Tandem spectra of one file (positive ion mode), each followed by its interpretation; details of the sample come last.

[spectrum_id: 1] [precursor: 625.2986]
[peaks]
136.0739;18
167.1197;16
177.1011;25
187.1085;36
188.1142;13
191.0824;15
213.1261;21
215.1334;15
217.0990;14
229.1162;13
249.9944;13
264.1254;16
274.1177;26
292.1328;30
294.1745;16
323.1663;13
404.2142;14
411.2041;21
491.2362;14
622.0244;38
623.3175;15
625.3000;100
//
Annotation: Tentative composition C31H41N6O8+. This scan alone may not settle the call. (p = 0.76). Eluted at 3.0 min.
Peak assignments: m/z 136.0739 C6H8N4+• | m/z 187.1085 C8H15N2O3+ | m/z 191.0824 C10H11N2O2+ | m/z 229.1162 C8H15N5O3+• | m/z 274.1177 C14H16N3O3+ | m/z 292.1328 C19H18NO2+ | m/z 323.1663 C10H23N6O6+ | m/z 491.2362 C25H35N2O8+ (C6H6N4 lost) | m/z 625.3000 C31H41N6O8+ precursor

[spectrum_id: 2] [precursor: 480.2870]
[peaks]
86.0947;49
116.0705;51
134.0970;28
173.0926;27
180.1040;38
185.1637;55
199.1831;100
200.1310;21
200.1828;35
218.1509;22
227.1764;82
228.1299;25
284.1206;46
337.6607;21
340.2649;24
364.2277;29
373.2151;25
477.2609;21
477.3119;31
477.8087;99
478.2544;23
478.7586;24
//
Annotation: Low-mass fragments fit 134.0970 C9H12N+, 116.0705 C5H10NO2+. Eluted at 3.2 min.

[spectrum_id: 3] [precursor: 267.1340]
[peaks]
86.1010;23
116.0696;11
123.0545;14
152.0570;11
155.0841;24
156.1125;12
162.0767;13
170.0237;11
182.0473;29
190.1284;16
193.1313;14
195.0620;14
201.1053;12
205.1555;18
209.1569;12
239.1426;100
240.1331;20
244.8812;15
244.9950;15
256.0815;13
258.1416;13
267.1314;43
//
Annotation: Low-mass fragments fit 156.1125 C7H14N3O+, 116.0696 C5H10NO2+. Eluted at 2.9 min.

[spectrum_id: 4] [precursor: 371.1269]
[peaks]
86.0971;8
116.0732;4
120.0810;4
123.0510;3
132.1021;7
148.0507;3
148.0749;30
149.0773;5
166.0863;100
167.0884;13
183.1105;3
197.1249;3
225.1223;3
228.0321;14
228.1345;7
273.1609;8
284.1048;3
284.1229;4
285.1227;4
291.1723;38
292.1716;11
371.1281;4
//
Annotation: Low-mass fragments fit 132.1021 C6H14NO2+, 86.0971 C5H12N+. Eluted at 3.0 min.

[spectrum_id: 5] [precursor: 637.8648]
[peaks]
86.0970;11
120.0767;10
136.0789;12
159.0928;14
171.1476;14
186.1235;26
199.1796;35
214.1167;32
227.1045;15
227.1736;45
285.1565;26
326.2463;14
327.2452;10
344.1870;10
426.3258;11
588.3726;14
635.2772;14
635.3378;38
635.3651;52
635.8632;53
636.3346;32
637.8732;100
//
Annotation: Low-mass fragments fit 86.0970 C5H12N+. Commonly read as 86.0970 (leucine or isoleucine immonium), though other structures fit. Eluted at 3.7 min.

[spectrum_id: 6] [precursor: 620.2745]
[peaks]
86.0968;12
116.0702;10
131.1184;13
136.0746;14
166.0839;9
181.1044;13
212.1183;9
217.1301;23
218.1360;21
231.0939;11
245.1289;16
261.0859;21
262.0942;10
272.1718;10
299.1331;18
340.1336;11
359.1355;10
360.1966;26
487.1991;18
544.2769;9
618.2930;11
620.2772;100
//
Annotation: Ion C29H42N5O8S+, likely [M+H]+ of C29H41N5O8S; structure open. Class: Polypeptides. This scan alone may not settle the call. (p = 0.93). Eluted at 3.7 min.
Peak assignments: m/z 86.0968 C5H12N+ | m/z 116.0702 C5H10NO2+ | m/z 131.1184 C6H15N2O+ | m/z 181.1044 C11H17S+ | m/z 217.1301 C8H17N4O3+ | m/z 245.1289 C14H17N2O2+ | m/z 262.0942 C11H12N5O3+ | m/z 272.1718 C11H22N5O3+ | m/z 359.1355 C17H19N4O5+ | m/z 620.2772 C29H42N5O8S+ precursor
Candidates for C29H41N5O8S [M+H]+, with the chance of each: CSCCC(NC(=O)C(N)CCC(=O)O)C(=O)N1CCCC1C(=O)NC(Cc1ccccc1)C(=O)N1CCCC1C(=O)O (in silico): 0.21 | something else: 0.79

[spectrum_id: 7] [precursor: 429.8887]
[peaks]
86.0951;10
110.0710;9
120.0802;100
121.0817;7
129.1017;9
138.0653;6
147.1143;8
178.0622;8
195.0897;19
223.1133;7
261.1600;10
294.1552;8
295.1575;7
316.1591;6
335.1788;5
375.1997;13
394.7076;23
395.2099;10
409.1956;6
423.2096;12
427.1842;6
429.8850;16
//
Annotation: Low-mass fragments fit 138.0653 C6H8N3O+, 120.0802 C8H10N+, 110.0710 C5H8N3+. Commonly read as 120.0802 (phenylalanine immonium), though other structures fit. Eluted at 3.0 min.

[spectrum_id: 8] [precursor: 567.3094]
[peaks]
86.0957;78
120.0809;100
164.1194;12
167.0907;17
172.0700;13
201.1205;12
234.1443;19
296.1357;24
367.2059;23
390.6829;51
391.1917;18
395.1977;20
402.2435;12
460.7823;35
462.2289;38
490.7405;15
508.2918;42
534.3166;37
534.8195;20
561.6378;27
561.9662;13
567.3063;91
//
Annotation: Low-mass fragments fit 120.0809 C8H10N+, 86.0957 C5H12N+. Commonly read as 120.0809 (phenylalanine immonium), though other structures fit. Eluted at 3.5 min.

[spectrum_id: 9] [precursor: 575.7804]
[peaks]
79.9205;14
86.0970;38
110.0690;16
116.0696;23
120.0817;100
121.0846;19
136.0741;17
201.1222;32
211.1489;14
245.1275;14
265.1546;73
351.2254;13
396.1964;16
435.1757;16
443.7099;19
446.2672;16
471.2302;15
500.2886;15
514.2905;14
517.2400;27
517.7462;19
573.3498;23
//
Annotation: Low-mass fragments fit 116.0696 C5H10NO2+, 86.0970 C5H12N+. Commonly read as 86.0970 (leucine or isoleucine immonium), though other structures fit. Eluted at 3.3 min.

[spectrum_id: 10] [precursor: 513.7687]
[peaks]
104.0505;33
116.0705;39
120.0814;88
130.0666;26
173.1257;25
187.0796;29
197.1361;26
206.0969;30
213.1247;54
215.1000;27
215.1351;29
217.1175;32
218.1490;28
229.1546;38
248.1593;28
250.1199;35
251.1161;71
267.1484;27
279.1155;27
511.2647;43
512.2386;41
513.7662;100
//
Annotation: Low-mass fragments fit 120.0814 C8H10N+, 116.0705 C5H10NO2+. Commonly read as 120.0814 (phenylalanine immonium), though other structures fit. Eluted at 2.9 min.

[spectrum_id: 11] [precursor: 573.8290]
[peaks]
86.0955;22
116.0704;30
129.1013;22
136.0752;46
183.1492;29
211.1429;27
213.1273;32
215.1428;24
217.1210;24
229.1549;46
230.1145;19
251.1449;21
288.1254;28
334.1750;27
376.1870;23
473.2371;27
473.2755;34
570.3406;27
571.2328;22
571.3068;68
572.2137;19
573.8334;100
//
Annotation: Low-mass fragments fit 116.0704 C5H10NO2+, 86.0955 C5H12N+. Commonly read as 86.0955 (leucine or isoleucine immonium), though other structures fit. Eluted at 2.8 min.

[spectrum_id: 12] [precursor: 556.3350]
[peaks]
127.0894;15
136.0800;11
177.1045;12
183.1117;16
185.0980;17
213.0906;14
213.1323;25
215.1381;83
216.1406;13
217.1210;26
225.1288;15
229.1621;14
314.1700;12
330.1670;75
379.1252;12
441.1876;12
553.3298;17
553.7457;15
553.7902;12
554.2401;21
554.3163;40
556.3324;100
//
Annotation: Tentative composition C26H46N5O8+. This scan alone may not settle the call. Eluted at 2.7 min.

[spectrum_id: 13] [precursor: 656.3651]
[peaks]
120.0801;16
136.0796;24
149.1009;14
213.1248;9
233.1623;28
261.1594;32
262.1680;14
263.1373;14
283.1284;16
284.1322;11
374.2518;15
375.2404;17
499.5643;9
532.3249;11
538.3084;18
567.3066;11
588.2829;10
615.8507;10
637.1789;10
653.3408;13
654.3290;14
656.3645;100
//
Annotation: Ion C34H50N5O8+, likely [M+H]+ of C34H49N5O8; structure open. This scan alone may not settle the call. (p = 0.87). Eluted at 3.5 min.
Peak assignments: m/z 120.0801 C8H10N+ | m/z 213.1248 C13H15N3+• | m/z 261.1594 C15H21N2O2+ | m/z 262.1680 C15H22N2O2+• | m/z 283.1284 C13H19N2O5+ | m/z 567.3066 C32H43N2O7+ (C2H7N3O lost) | m/z 656.3645 C34H50N5O8+ precursor

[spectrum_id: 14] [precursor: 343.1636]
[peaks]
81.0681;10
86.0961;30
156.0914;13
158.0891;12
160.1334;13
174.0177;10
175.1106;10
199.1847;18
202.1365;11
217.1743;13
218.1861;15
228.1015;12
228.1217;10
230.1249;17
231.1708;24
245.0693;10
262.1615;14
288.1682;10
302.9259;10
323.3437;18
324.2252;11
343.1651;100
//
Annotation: Low-mass fragments fit 160.1334 C8H18NO2+, 86.0961 C5H12N+. Commonly read as 86.0961 (leucine or isoleucine immonium), though other structures fit. Eluted at 3.7 min.

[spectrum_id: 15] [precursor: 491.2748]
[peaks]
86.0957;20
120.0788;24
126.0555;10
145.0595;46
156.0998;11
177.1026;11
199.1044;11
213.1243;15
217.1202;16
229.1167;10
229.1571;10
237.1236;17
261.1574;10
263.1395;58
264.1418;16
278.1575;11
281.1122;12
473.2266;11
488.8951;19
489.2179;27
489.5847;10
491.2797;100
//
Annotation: Low-mass fragments fit 126.0555 C6H8NO2+, 86.0957 C5H12N+. Commonly read as 86.0957 (leucine or isoleucine immonium), though other structures fit. Eluted at 2.9 min.

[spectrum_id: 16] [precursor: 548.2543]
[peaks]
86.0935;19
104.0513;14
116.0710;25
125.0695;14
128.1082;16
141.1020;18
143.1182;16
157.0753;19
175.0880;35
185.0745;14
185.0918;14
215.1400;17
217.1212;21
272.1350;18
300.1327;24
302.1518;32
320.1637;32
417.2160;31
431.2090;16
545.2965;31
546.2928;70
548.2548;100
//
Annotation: Low-mass fragments fit 157.0753 C10H9N2+, 143.1182 C7H15N2O+, 116.0710 C5H10NO2+. Eluted at 2.8 min.

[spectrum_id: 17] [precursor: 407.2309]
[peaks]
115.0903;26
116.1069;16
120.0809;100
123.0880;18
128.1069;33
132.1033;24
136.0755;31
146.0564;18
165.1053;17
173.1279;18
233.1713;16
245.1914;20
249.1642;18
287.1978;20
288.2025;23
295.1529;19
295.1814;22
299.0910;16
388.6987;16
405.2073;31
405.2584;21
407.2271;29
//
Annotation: Low-mass fragments fit 120.0809 C8H10N+. Commonly read as 120.0809 (phenylalanine immonium), though other structures fit. Eluted at 3.0 min.

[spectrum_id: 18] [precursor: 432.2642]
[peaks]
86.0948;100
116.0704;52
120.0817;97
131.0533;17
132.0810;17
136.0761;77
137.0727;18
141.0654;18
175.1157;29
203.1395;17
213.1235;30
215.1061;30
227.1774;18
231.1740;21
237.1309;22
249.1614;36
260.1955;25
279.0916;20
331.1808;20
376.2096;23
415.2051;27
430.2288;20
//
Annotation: Low-mass fragments fit 141.0654 C6H9N2O2+, 136.0761 C8H10NO+, 132.0810 C9H10N+, 116.0704 C5H10NO2+. Commonly read as 136.0761 (tyrosine immonium), though other structures fit. Eluted at 3.1 min.

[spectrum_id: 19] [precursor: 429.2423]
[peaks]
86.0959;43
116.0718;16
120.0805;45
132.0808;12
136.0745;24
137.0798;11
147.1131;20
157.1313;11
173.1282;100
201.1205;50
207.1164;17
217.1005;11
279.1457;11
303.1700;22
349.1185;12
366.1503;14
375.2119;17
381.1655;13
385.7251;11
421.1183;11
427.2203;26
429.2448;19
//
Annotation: Losses from the precursor: 3 H2O to 375.2119. Low-mass fragments fit 132.0808 C9H10N+, 120.0805 C8H10N+, 86.0959 C5H12N+. Commonly read as 120.0805 (phenylalanine immonium), 86.0959 (leucine or isoleucine immonium), though other structures fit. Eluted at 3.2 min.

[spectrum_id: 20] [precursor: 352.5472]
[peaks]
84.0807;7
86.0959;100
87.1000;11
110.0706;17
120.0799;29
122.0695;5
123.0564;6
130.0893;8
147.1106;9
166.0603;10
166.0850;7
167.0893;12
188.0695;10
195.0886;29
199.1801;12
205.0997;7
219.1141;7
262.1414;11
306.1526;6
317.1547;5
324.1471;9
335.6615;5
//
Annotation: Low-mass fragments fit 120.0799 C8H10N+, 110.0706 C5H8N3+, 86.0959 C5H12N+, 84.0807 C5H10N+. Commonly read as 120.0799 (phenylalanine immonium), 110.0706 (histidine immonium), 86.0959 (leucine or isoleucine immonium), though other structures fit. Eluted at 2.9 min.

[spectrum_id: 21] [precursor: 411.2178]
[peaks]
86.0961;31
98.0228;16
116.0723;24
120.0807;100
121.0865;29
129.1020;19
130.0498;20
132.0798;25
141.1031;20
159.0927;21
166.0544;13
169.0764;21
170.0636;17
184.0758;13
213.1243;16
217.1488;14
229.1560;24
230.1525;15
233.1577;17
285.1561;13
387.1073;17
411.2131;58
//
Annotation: Low-mass fragments fit 132.0798 C9H10N+, 130.0498 C5H8NO3+, 120.0807 C8H10N+, 98.0228 C4H4NO2+, 86.0961 C5H12N+. Commonly read as 120.0807 (phenylalanine immonium), though other structures fit. Eluted at 2.9 min.

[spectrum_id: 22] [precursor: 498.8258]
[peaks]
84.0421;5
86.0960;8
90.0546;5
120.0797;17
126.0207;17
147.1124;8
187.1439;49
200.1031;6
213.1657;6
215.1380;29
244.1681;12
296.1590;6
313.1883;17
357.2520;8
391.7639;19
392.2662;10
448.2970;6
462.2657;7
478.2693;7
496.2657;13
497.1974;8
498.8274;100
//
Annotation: Low-mass fragments fit 147.1124 C6H15N2O2+, 90.0546 C3H8NO2+, 86.0960 C5H12N+. Eluted at 3.8 min.

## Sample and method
Sample origin: Mus musculus
Instrument: maXis
Study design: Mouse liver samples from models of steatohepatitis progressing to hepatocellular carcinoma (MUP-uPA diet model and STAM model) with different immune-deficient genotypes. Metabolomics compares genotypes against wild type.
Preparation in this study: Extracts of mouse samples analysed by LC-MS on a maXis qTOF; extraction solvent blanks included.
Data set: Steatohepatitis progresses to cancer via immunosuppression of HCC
